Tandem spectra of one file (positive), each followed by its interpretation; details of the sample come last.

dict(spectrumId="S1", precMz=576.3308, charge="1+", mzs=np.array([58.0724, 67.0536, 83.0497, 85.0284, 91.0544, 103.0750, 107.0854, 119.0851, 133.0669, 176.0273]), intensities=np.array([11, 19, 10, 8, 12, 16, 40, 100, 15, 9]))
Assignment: Small ions: 119.0851 C9H11+, 107.0854 C8H11+, 91.0544 C7H7+, 85.0284 C4H5O2+, 83.0497 C5H7O+, 67.0536 C5H7+. Eluted at 9.0 min.

dict(spectrumId="S2", precMz=368.4243, charge="1+", mzs=np.array([55.0549, 57.0700, 58.0653, 58.0716, 60.0810, 61.0835, 71.0857, 137.0696, 139.0747, 368.4252]), intensities=np.array([5, 26, 6, 5, 100, 6, 9, 3, 5, 38]), ion=["C4H7+", "C4H9+", "C3H8N+", "", "C3H10N+", "", "C5H11+", "", "", "precursor"])
Assignment: [M]+ of C25H54N; probably docosyl(trimethyl)azanium, CCCCCCCCCCCCCCCCCCCCCC[N+](C)(C)C or a near isomer. Class: Organonitrogen compounds. Eluted at 8.9 min.
Chance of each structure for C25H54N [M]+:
- docosyl(trimethyl)azanium, CCCCCCCCCCCCCCCCCCCCCC[N+](C)(C)C (76%)
- other (24%)

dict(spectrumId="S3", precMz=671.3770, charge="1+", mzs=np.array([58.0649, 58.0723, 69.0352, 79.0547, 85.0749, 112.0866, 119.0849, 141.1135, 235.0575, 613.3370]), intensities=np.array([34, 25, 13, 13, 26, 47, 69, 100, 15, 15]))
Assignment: Small ions: 119.0849 C9H11+, 79.0547 C6H7+, 58.0649 C3H8N+. Eluted at 9.0 min.

dict(spectrumId="S4", precMz=368.4243, charge="1+", mzs=np.array([57.0701, 58.0653, 60.0598, 60.0811, 61.0852, 67.0540, 84.0443, 104.1061, 142.0778, 249.1253]), intensities=np.array([35, 27, 13, 100, 29, 19, 7, 9, 18, 15]), ion=["C4H9+", "C3H8N+", "", "C3H10N+", "", "", "", "", "", ""])
Assignment: [M]+ of C25H54N; a weak lead is docosyl(trimethyl)azanium, CCCCCCCCCCCCCCCCCCCCCC[N+](C)(C)C or something close to it. Eluted at 9.0 min.
Chance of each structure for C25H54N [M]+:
- docosyl(trimethyl)azanium, CCCCCCCCCCCCCCCCCCCCCC[N+](C)(C)C (64%)
- other (36%)

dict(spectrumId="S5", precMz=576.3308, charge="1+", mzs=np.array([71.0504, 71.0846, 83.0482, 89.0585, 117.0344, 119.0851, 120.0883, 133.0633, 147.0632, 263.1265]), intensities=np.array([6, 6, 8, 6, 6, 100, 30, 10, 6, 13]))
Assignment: Small ions: 119.0851 C9H11+, 71.0846 C5H11+. Eluted at 9.0 min.

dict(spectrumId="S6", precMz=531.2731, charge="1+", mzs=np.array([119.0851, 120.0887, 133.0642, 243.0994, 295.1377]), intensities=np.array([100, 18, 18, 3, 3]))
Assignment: Small ions: 119.0851 C9H11+. Ranked ion formulas (unconfirmed): C25H43N2O8S+ 0.09. Eluted at 9.0 min.

dict(spectrumId="S7", precMz=368.4243, charge="1+", mzs=np.array([57.0697, 58.0661, 60.0808, 61.0790, 133.0994]), intensities=np.array([52, 20, 100, 7, 3]), ion=["C4H9+", "", "C3H10N+", "", ""])
Assignment: [M]+ of C25H54N; a weak lead is docosyl(trimethyl)azanium, CCCCCCCCCCCCCCCCCCCCCC[N+](C)(C)C or something close to it. Eluted at 9.0 min.
Chance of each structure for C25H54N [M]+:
- docosyl(trimethyl)azanium, CCCCCCCCCCCCCCCCCCCCCC[N+](C)(C)C (69%)
- other (31%)

dict(spectrumId="S8", precMz=368.4243, charge="1+", mzs=np.array([57.0701, 58.0666, 59.0728, 60.0808, 69.0702, 81.0679, 146.0527, 156.0928, 212.2358, 218.0824]), intensities=np.array([65, 19, 8, 100, 17, 16, 8, 12, 14, 11]), ion=["C4H9+", "", "", "C3H10N+", "C5H9+", "", "", "", "C14H30N+", ""])
Assignment: [M]+ of C25H54N; a weak lead is docosyl(trimethyl)azanium, CCCCCCCCCCCCCCCCCCCCCC[N+](C)(C)C or something close to it. Eluted at 8.9 min.
Chance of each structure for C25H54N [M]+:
- docosyl(trimethyl)azanium, CCCCCCCCCCCCCCCCCCCCCC[N+](C)(C)C (65%)
- other (35%)

dict(spectrumId="S9", precMz=368.4243, charge="1+", mzs=np.array([57.0704, 58.0655, 60.0808, 71.0855, 85.0996, 89.0581, 121.0295, 207.8004, 283.2621, 368.4217]), intensities=np.array([24, 19, 100, 26, 19, 5, 4, 4, 5, 38]), ion=["C4H9+", "C3H8N+", "C3H10N+", "C5H11+", "", "", "", "", "", "precursor"])
Assignment: [M]+ of C25H54N; probably docosyl(trimethyl)azanium, CCCCCCCCCCCCCCCCCCCCCC[N+](C)(C)C or a near isomer. Eluted at 9.0 min.
Chance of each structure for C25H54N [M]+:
- docosyl(trimethyl)azanium, CCCCCCCCCCCCCCCCCCCCCC[N+](C)(C)C (77%)
- other (23%)

dict(spectrumId="S10", precMz=368.4243, charge="1+", mzs=np.array([57.0702, 58.0644, 60.0810, 71.0856, 81.0703, 85.1020, 175.1087, 182.1553, 199.1083, 368.4237]), intensities=np.array([30, 3, 100, 7, 7, 12, 3, 3, 3, 41]), ion=["C4H9+", "", "C3H10N+", "C5H11+", "", "C6H13+", "", "", "", "precursor"])
Assignment: [M]+ of C25H54N; probably docosyl(trimethyl)azanium, CCCCCCCCCCCCCCCCCCCCCC[N+](C)(C)C or a near isomer. Eluted at 9.0 min.
Chance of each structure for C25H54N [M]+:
- docosyl(trimethyl)azanium, CCCCCCCCCCCCCCCCCCCCCC[N+](C)(C)C (77%)
- other (23%)

dict(spectrumId="S11", precMz=849.7026, charge="1+", mzs=np.array([60.0813, 184.0725, 363.2484, 512.8021, 591.4775, 792.5587, 849.7036]), intensities=np.array([14, 100, 5, 4, 6, 4, 58]), ion=["C3H10N+", "C5H15NO4P+", "", "", "C33H68O6P+", "", "precursor"])
Assignment: Ion formula probably C47H98N2O8P+. Eluted at 8.9 min.

dict(spectrumId="S12", precMz=368.4243, charge="1+", mzs=np.array([57.0700, 58.0650, 59.0481, 60.0808, 61.0826, 225.0934]), intensities=np.array([40, 38, 5, 100, 5, 3]), ion=["C4H9+", "C3H8N+", "", "C3H10N+", "", ""])
Assignment: [M]+ of C25H54N; probably docosyl(trimethyl)azanium, CCCCCCCCCCCCCCCCCCCCCC[N+](C)(C)C or a near isomer. Class: Organonitrogen compounds. Eluted at 9.0 min.
Chance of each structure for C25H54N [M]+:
- docosyl(trimethyl)azanium, CCCCCCCCCCCCCCCCCCCCCC[N+](C)(C)C (76%)
- other (24%)

dict(spectrumId="S13", precMz=849.7026, charge="1+", mzs=np.array([184.0727, 750.4764, 849.7043]), intensities=np.array([100, 4, 64]), ion=["C5H15NO4P+", "", "precursor"])
Assignment: Probably PC 39:0, C47H94NO8P, as [M+NH4]+. Eluted at 8.9 min.

dict(spectrumId="S14", precMz=849.7026, charge="1+", mzs=np.array([60.0562, 86.0985, 104.1045, 184.0739, 353.3177, 792.8784, 849.7034]), intensities=np.array([12, 9, 4, 100, 4, 5, 63]), ion=["", "", "", "C5H15NO4P+", "", "", "precursor"])
Assignment: Ion formula probably C47H98N2O8P+. Eluted at 8.9 min.

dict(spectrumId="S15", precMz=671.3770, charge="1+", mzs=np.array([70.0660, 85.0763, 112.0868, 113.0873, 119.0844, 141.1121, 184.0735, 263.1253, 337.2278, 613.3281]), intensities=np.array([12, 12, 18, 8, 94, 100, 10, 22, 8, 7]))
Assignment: Small ions: 85.0763 C4H9N2+, 70.0660 C4H8N+. Eluted at 9.0 min.

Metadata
Organism: Tolypocladium inflatum
MS platform: 6545 Q-TOF LC/MS
Preparation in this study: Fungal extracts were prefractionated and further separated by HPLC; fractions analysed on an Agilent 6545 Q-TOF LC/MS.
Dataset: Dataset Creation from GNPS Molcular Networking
Keywords: fungi, peptaibols, peptaibiotics, tolypocladamide
